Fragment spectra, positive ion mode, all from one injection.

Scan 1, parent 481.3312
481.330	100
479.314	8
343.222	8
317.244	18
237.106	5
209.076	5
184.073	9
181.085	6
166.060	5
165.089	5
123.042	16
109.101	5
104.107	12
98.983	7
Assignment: Low-mass fragments fit 109.101 C8H13+, 104.107 C5H14NO+. No confident formula. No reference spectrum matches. RT = 414 s

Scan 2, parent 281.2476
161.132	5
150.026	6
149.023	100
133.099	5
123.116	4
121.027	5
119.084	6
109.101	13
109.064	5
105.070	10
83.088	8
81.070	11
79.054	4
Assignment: Best ion formula, uncertain: C18H33O2+. This scan alone may not settle the call. Much of the strong signal is not assigned to this ion. RT = 415 s

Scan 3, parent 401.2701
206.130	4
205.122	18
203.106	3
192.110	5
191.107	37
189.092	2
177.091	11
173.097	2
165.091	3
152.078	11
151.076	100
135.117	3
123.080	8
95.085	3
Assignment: [M+H]+ of C25H36O4; best candidate, uncertain: 11'-carboxy-gamma-tocotrienol, CC(=CCCC1(C)CCc2cc(O)c(C)c(C)c2O1)CCC=C(C)CCC(=O)O. RT = 424 s.
Annotated peaks: 123.080 = C8H11O+; 151.076 = C9H11O2+; 177.091 = C11H13O2+; 191.107 = C12H15O2+; 205.122 = C13H17O2+
Possible structures for C25H36O4 [M+H]+ (probability): 11'-carboxy-gamma-tocotrienol, CC(=CCCC1(C)CCc2cc(O)c(C)c(C)c2O1)CCC=C(C)CCC(=O)O, p=57%; none of these, p=43%

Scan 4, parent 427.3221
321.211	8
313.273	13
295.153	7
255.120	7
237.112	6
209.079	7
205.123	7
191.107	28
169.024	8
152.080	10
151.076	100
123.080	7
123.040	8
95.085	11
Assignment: Best ion formula, uncertain: C28H43O3+. RT = 433 s.
Annotated peaks: 95.085 = C7H11+; 123.080 = C8H11O+; 151.076 = C9H11O2+; 191.107 = C12H15O2+; 205.123 = C13H17O2+; 313.273 = C19H37O3+

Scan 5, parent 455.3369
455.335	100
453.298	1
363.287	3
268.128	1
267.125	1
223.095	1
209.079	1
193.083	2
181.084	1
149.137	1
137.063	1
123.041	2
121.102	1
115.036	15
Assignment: Best ion formula, uncertain: C24H48NaO6+. This scan alone may not settle the call. RT = 433 s.
Annotated peaks: 115.036 = C3H8NaO3+; 121.102 = C9H13+; 123.041 = C5H8NaO2+; 455.335 = C24H48NaO6+ (precursor)

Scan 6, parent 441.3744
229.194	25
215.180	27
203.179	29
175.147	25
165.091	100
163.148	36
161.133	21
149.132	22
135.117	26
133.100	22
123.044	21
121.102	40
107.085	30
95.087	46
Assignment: Likely Soyaspongenol C, CC1(C)C=CC2(C)CCC3(C)C(=CCC4C5(C)CCC(O)C(C)(CO)C5CCC43C)C2C1 (C30H48O2, [M+H]+). Likely class: Prenol lipids. RT = 445 s.
Annotated peaks: 95.087 = C7H11+; 107.085 = C8H11+; 121.102 = C9H13+; 123.044 = C7H7O2+; 133.100 = C10H13+; 135.117 = C10H15+; 149.132 = C11H17+; 161.133 = C12H17+; 163.148 = C12H19+; 165.091 = C10H13O2+; 175.147 = C13H19+; 203.179 = C15H23+; 215.180 = C16H23+; 229.194 = C17H25+
Possible structures for C30H48O2 [M+H]+ (probability): Soyaspongenol C, CC1(C)C=CC2(C)CCC3(C)C(=CCC4C5(C)CCC(O)C(C)(CO)C5CCC43C)C2C1, p=74%; allobetulone, CC1(C)CCC23CCC4(C)C(CCC5C6(C)CCC(=O)C(C)(C)C6CCC54C)C2C1OC3, p=5%; betulone, C=C(C)C1CCC2(CO)CCC3(C)C(CCC4C5(C)CCC(=O)C(C)(C)C5CCC43C)C12, p=4%; none of these, p=17%

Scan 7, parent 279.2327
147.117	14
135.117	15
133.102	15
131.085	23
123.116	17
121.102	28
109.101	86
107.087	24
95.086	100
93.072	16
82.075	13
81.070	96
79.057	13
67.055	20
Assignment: Likely the lipid FA 18:3 (C18H30O2, [M+H]+). RT = 457 s.
Annotated peaks: 67.055 = C5H7+; 81.070 = C6H9+; 95.086 = C7H11+; 109.101 = C8H13+; 121.102 = C9H13+; 123.116 = C9H15+; 131.085 = C10H11+; 133.102 = C10H13+; 135.117 = C10H15+; 147.117 = C11H15+

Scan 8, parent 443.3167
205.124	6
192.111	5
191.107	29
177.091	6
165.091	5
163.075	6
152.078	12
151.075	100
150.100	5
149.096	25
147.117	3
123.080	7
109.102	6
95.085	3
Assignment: [M+H]+ of C28H42O4; a weak lead is CC(=CCCC1(C)CCc2c(C)c(O)cc(C)c2O1)CCC=C(C)CCCC(C)C(=O)O or something close to it. Likely class: Prenol lipids. RT = 465 s.
Annotated peaks: 109.102 = C8H13+; 123.080 = C8H11O+; 149.096 = C10H13O+; 151.075 = C9H11O2+; 163.075 = C10H11O2+; 165.091 = C10H13O2+; 177.091 = C11H13O2+; 191.107 = C12H15O2+; 205.124 = C13H17O2+
Possible structures for C28H42O4 [M+H]+ (probability): CC(=CCCC1(C)CCc2c(C)c(O)cc(C)c2O1)CCC=C(C)CCCC(C)C(=O)O, p=8%; COc1cc(C)c2c(c1)CCC(C)(CCC=C(C)CCC=C(C)CCCC(C)C(=O)O)O2, p=8%; CC(=CCCC1(C)CCc2cc(O)c(C)c(C)c2O1)CCC=C(C)CCCC(C)C(=O)O (in silico), p=7%; COC(=O)C(C)CCCC(C)=CCCC(C)=CCCC1(C)CCc2cc(O)cc(C)c2O1, p=4%; none of these, p=73%

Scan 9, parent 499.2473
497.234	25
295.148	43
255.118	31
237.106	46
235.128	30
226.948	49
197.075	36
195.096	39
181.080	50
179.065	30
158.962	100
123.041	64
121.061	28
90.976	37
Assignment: Best ion formula, uncertain: C23H40NaO10+. This scan alone may not settle the call. Much of the strong signal is not assigned to this ion. RT = 619 s

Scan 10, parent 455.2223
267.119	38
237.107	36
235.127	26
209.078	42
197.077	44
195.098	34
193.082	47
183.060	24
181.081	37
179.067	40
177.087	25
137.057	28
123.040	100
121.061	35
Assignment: C21H36NaO9+; most likely C21H36O9 as [M+Na]+. No structure assigned. This scan alone may not settle the call. RT = 691 s.
Annotated peaks: 121.061 = C6H10NaO+; 123.040 = C5H8NaO2+; 137.057 = C6H10NaO2+; 177.087 = C9H14NaO2+; 179.067 = C8H12NaO3+; 193.082 = C9H14NaO3+; 195.098 = C9H16NaO3+; 197.077 = C8H14NaO4+; 209.078 = C9H14NaO4+; 237.107 = C11H18NaO4+; 267.119 = C12H20NaO5+

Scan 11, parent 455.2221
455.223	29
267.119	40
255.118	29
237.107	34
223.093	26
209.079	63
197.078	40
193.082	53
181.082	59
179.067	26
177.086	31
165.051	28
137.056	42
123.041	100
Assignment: Best ion formula, uncertain: C21H36NaO9+. This scan alone may not settle the call. RT = 694 s.
Annotated peaks: 123.041 = C5H8NaO2+; 137.056 = C6H10NaO2+; 165.051 = C7H10NaO3+; 179.067 = C8H12NaO3+; 181.082 = C8H14NaO3+; 193.082 = C9H14NaO3+; 197.078 = C8H14NaO4+; 223.093 = C10H16NaO4+; 255.118 = C11H20NaO5+; 267.119 = C12H20NaO5+; 455.223 = C21H36NaO9+ (precursor)

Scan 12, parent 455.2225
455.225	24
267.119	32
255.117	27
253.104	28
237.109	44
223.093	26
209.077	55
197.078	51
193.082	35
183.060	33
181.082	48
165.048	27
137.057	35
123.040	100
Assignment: Best ion formula, uncertain: C21H36NaO9+. This scan alone may not settle the call. RT = 696 s.
Annotated peaks: 123.040 = C5H8NaO2+; 137.057 = C6H10NaO2+; 181.082 = C8H14NaO3+; 193.082 = C9H14NaO3+; 197.078 = C8H14NaO4+; 209.077 = C9H14NaO4+; 223.093 = C10H16NaO4+; 237.109 = C11H18NaO4+; 253.104 = C11H18NaO5+; 267.119 = C12H20NaO5+; 455.225 = C21H36NaO9+ (precursor)

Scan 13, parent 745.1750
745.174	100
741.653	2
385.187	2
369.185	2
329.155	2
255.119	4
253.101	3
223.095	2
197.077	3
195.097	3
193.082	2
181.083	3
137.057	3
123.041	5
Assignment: Ranked ion formulas (unconfirmed): C36H34NaO16+, score 0.11. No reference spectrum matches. RT = 696 s

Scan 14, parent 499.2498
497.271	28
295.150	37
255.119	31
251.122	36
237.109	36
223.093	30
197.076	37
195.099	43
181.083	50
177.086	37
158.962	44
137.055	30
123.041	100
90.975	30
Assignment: Best ion formula, uncertain: C23H40NaO10+. RT = 698 s.
Annotated peaks: 123.041 = C5H8NaO2+; 181.083 = C8H14NaO3+; 195.099 = C9H16NaO3+; 223.093 = C10H16NaO4+; 237.109 = C11H18NaO4+; 295.150 = C14H24NaO5+

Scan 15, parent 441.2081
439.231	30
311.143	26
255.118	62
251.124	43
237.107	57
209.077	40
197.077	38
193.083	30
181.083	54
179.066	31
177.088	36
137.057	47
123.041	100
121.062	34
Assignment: Best ion formula, uncertain: C20H34NaO9+. This scan alone may not settle the call. RT = 705 s.
Annotated peaks: 121.062 = C6H10NaO+; 123.041 = C5H8NaO2+; 137.057 = C6H10NaO2+; 177.088 = C9H14NaO2+; 181.083 = C8H14NaO3+; 193.083 = C9H14NaO3+; 197.077 = C8H14NaO4+; 209.077 = C9H14NaO4+; 251.124 = C12H20NaO4+; 255.118 = C11H20NaO5+; 311.143 = C14H24NaO6+

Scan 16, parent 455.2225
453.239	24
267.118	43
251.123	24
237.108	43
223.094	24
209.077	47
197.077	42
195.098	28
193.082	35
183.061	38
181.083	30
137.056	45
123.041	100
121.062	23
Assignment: C21H36NaO9+; most likely C21H36O9 as [M+Na]+. No structure assigned. This scan alone may not settle the call. RT = 708 s.
Annotated peaks: 121.062 = C6H10NaO+; 123.041 = C5H8NaO2+; 137.056 = C6H10NaO2+; 181.083 = C8H14NaO3+; 193.082 = C9H14NaO3+; 195.098 = C9H16NaO3+; 197.077 = C8H14NaO4+; 209.077 = C9H14NaO4+; 223.094 = C10H16NaO4+; 237.108 = C11H18NaO4+; 251.123 = C12H20NaO4+; 267.118 = C12H20NaO5+

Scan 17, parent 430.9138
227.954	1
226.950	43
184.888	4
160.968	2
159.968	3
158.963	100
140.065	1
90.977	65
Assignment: Reads as inorganic or metal-containing ion. RT = 734 s

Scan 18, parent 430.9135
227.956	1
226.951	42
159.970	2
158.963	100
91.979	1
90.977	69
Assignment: Reads as inorganic or metal-containing ion. RT = 735 s

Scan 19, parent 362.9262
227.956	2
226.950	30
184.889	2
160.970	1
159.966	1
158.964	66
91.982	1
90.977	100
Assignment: Reads as inorganic or metal-containing ion. RT = 736 s

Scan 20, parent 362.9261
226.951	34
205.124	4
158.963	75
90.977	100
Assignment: Reads as inorganic or metal-containing ion. RT = 737 s

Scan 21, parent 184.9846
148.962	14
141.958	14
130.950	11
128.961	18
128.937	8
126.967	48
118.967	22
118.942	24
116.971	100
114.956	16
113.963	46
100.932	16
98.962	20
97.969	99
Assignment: Reads as inorganic or metal-containing ion. RT = 743 s

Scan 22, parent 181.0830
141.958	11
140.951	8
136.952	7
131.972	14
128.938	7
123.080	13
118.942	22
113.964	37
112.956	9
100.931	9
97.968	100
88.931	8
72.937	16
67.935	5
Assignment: Reads as inorganic or metal-containing ion. RT = 748 s

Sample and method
Species: Mus musculus
Instrument: maXis
Preparation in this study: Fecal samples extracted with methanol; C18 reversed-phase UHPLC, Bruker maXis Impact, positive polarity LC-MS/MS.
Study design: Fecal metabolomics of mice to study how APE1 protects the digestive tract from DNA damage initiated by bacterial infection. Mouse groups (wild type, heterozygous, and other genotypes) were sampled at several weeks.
Material: feces
Method: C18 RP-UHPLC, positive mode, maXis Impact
Extract: methanol
Project: SEED Mouse Fecal
